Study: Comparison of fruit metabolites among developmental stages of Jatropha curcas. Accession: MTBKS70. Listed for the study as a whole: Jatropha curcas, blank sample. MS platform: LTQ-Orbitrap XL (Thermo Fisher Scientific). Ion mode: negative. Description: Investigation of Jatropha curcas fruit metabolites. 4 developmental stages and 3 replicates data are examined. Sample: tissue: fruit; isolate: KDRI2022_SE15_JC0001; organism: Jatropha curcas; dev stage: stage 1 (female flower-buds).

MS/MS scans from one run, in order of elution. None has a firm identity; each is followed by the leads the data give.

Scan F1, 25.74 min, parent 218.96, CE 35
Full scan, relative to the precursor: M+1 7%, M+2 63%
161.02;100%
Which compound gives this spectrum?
Composition C8H5Cl2O3-; not identified further. A better scan would help confirm this.

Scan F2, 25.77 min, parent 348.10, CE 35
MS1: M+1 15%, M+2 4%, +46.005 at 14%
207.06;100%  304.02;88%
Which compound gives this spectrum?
Tentatively Ampicillin, CC1(C)SC2C(NC(=O)C(N)c3ccccc3)C(=O)N2C1C(=O)O or a related isomer (C16H19N3O4S, [M-H]-).
Structure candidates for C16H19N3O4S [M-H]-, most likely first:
  0.32 Ampicillin, CC1(C)SC2C(NC(=O)C(N)c3ccccc3)C(=O)N2C1C(=O)O
  0.68 not listed

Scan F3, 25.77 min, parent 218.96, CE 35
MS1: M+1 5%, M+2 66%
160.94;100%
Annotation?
Best ion formula, uncertain: C8H5Cl2O3-. A better scan would help confirm this.

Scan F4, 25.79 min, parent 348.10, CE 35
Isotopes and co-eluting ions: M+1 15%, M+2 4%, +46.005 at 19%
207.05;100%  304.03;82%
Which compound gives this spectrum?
Tentatively Ampicillin, CC1(C)SC2C(NC(=O)C(N)c3ccccc3)C(=O)N2C1C(=O)O or a related isomer (C16H19N3O4S, [M-H]-). A better scan would help confirm this.
Structure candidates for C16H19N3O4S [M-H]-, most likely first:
  0.68 Ampicillin, CC1(C)SC2C(NC(=O)C(N)c3ccccc3)C(=O)N2C1C(=O)O
  0.03 Penicillin T, CC1(C)SC2C(NC(=O)Cc3ccc(N)cc3)C(=O)N2C1C(=O)O
  0.29 not listed

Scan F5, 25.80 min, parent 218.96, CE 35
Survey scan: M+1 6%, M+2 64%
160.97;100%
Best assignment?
Best ion formula, uncertain: C8H5Cl2O3-.

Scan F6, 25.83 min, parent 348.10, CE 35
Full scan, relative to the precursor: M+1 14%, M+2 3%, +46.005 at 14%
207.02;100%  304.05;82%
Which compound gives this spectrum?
Best ion formula, uncertain: C16H18N3O4S-. A better scan would help confirm this.

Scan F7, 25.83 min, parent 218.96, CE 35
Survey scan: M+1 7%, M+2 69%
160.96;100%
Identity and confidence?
[M-H]- of C8H6Cl2O3; best candidate, uncertain: 2,4-Dichlorophenoxyacetic acid, O=C(O)COc1ccc(Cl)cc1Cl.

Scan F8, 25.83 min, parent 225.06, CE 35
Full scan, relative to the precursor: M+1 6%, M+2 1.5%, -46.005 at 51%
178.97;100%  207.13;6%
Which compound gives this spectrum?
Best ion formula, uncertain: C7H13O8-. A better scan would help confirm this.

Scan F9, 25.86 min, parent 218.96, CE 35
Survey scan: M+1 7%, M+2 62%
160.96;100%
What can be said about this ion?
[M-H]- of C8H6Cl2O3; best candidate, uncertain: 2,4-Dichlorophenoxyacetic acid, O=C(O)COc1ccc(Cl)cc1Cl.

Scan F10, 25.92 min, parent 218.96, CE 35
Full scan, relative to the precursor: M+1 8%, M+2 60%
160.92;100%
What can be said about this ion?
Composition C8H5Cl2O3-; not identified further. A better scan would help confirm this.

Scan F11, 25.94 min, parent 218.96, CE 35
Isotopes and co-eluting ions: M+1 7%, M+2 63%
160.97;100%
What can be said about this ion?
Best ion formula, uncertain: C8H5Cl2O3-.

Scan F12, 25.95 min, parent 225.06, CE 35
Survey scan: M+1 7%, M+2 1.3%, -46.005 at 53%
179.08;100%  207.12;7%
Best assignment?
Best ion formula, uncertain: C7H13O8-. A better scan would help confirm this.

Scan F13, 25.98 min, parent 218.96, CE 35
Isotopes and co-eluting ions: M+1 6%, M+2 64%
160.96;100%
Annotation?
Composition C8H5Cl2O3-; not identified further.

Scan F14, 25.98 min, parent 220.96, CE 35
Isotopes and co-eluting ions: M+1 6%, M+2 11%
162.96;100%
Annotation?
Composition C8H5Cl2O3-; not identified further. What was isolated is the M+2 isotope of that ion.

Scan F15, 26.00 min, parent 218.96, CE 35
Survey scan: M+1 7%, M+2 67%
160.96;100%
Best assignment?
Best ion formula, uncertain: C8H5Cl2O3-.

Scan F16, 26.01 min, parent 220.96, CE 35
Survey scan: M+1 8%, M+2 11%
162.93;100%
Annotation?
Composition C8H5Cl2O3-; not identified further. What was isolated is the M+2 isotope of that ion.

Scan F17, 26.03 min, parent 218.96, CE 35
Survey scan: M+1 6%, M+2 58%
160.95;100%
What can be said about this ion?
Best ion formula, uncertain: C8H5Cl2O3-.

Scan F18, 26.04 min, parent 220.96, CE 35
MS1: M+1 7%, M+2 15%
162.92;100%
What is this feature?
Best ion formula, uncertain: C8H5Cl2O3-. What was isolated is the M+2 isotope of that ion.

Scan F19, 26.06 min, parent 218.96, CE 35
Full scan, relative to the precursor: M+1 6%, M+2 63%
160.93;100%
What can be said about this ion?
Best ion formula, uncertain: C8H5Cl2O3-.

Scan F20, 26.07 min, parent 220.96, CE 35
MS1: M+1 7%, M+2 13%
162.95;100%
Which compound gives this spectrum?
Composition C8H5Cl2O3-; not identified further. What was isolated is the M+2 isotope of that ion.

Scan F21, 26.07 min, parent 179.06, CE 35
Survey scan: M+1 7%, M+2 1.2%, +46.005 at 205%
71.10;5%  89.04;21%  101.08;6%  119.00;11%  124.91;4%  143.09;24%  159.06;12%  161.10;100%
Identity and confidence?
Best ion formula, uncertain: C6H11O6-. This ion alone may not settle the call.

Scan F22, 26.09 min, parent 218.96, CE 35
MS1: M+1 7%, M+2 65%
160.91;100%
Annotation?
Best ion formula, uncertain: C8H5Cl2O3-. A better scan would help confirm this.
